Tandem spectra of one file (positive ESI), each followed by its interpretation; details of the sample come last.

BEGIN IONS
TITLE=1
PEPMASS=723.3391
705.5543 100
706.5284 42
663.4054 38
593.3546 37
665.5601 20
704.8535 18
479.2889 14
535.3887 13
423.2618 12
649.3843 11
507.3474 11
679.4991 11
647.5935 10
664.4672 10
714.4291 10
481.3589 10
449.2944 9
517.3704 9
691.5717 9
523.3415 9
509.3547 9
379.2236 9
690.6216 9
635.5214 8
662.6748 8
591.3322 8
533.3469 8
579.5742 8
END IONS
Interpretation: Ion formula probably C35H58NaO10P2+. Another ion of the same compound would help confirm this. Retention 8.7 min.

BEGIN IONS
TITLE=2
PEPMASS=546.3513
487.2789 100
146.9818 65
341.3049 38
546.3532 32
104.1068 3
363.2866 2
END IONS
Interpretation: Likely the lipid LPC 18:0 (C26H54NO7P, [M+Na]+). Estimated probability 0.74. Retention 8.8 min.
Fragment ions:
146.9818 = C2H5NaO4P+
341.3049 = C21H41O3+
487.2789 = C23H45NaO7P+ loss of C3H9N
546.3532 = C26H54NNaO7P+ precursor

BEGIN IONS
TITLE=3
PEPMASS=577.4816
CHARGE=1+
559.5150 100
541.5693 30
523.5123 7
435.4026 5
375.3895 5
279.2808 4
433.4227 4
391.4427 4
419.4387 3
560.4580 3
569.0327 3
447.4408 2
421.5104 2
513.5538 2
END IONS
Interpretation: Ion formula C36H65O5+; adduct and structure open. A better scan would help confirm this. Much of the strong signal is not assigned to this ion. Retention 8.9 min.

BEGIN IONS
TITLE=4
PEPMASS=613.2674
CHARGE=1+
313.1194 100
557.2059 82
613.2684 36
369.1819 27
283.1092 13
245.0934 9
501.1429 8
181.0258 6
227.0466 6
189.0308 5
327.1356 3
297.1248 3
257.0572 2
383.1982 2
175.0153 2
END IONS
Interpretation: Precursor loses C4H8 to 557.2059. Tentative formulas, best first: C30H47O9P2+, score 0.26. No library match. Retention 8.9 min.

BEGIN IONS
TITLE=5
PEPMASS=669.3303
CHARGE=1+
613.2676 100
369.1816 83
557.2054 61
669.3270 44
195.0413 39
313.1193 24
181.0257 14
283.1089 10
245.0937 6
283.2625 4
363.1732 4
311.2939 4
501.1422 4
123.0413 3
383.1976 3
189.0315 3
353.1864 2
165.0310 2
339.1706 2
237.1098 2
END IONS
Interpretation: Ion formula probably C34H55O9P2+. The call may need more than this one scan. Estimated probability 0.52. Retention 9.1 min.
Fragment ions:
181.0257 = C5H10O5P+
195.0413 = C6H12O5P+
245.0937 = C11H18O4P+
283.1089 = C14H20O4P+
283.2625 = C18H35O2+
313.1193 = C15H22O5P+
363.1732 = C27H23O+
369.1816 = C19H30O5P+
557.2054 = C26H39O9P2+
613.2676 = C30H47O9P2+ loss of C4H8
669.3270 = C34H55O9P2+ precursor

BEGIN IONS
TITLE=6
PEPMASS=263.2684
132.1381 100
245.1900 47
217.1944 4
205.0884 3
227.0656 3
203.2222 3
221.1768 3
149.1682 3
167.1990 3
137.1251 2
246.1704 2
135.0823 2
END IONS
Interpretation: Ion formula probably C14H35N2O2+. A better scan would help confirm this. Estimated probability 0.73. Retention 9.1 min.
Fragment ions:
132.1381 = C7H18NO+

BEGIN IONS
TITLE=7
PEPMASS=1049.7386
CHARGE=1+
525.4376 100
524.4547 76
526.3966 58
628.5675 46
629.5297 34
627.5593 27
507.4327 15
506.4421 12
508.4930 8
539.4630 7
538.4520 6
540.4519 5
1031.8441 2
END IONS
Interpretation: Ion formula probably C52H109N2O14P2+. The selected precursor is its M+2 isotope peak. Retention 9.2 min.

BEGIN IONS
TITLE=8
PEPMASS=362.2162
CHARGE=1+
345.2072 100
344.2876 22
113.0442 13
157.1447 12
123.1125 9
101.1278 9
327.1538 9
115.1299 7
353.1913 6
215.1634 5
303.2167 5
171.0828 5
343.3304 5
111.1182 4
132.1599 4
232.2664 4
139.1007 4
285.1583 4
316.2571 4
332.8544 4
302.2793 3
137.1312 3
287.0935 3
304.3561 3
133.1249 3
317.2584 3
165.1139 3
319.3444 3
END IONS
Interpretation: Ion formula C17H32NO7+; adduct and structure open. A better scan would help confirm this. Retention 9.2 min.

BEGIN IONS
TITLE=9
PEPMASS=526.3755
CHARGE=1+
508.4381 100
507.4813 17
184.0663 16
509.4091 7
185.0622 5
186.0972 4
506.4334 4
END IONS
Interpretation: Ion formula probably C26H55NO7P+. The selected precursor is its M+2 isotope peak. Retention 9.3 min.

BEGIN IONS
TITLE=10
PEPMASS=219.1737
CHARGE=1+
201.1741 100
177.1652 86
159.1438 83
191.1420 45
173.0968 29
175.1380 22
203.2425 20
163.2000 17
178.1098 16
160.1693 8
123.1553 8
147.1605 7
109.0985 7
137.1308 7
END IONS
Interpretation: Ion formula C15H23O+; adduct and structure open. A better scan would help confirm this. Retention 9.3 min.

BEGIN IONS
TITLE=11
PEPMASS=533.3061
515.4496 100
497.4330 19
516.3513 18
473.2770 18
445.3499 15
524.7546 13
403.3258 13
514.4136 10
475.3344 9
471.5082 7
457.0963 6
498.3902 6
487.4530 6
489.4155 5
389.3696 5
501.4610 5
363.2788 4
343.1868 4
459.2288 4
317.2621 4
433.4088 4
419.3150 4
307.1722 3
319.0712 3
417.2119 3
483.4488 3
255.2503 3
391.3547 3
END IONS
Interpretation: Ion formula probably C28H46NaO8+. A better scan would help confirm this. Retention 9.5 min.

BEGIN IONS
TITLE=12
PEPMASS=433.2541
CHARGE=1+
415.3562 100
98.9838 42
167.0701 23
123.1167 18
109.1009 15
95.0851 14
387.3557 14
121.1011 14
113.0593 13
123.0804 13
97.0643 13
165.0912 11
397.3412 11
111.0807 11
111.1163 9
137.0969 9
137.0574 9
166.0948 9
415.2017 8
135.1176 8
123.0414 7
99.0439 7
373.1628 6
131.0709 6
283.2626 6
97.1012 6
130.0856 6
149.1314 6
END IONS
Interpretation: Small ions: 165.0912 C10H13O2+, 123.1167 C9H15+, 123.0804 C8H11O+, 121.1011 C9H13+, 113.0593 C6H9O2+, 111.1163 C8H15+, 111.0807 C7H11O+, 109.1009 C8H13+, 99.0439 C5H7O2+, 97.1012 C7H13+, 97.0643 C6H9O+, 95.0851 C7H11+. No confident formula. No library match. Retention 9.5 min.

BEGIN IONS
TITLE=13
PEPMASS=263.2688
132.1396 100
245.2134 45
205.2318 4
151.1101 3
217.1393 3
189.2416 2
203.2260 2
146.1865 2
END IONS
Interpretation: Ion formula probably C14H35N2O2+. A better scan would help confirm this. Retention 9.5 min.

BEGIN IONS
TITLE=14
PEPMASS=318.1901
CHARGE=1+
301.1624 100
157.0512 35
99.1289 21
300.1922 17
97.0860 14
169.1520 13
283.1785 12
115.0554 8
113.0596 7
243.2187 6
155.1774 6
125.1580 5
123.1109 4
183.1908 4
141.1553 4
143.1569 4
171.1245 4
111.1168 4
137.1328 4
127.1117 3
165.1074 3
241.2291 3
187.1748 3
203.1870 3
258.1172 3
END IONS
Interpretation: Ion formula probably C15H28NO6+. A better scan would help confirm this. Retention 9.6 min.

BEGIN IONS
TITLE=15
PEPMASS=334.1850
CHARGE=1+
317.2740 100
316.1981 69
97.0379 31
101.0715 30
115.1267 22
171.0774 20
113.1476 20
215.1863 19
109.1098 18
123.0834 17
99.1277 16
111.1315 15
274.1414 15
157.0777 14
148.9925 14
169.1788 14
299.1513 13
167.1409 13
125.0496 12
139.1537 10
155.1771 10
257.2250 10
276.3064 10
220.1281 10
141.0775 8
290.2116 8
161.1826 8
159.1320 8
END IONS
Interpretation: Ion formula C15H28NO7+; adduct and structure open. A better scan would help confirm this. Retention 9.8 min.

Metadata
Instrument: LTQ Velos ETD
Method: LC-MS/MS lipidomics positive mode
Run type: pooled QC
Title: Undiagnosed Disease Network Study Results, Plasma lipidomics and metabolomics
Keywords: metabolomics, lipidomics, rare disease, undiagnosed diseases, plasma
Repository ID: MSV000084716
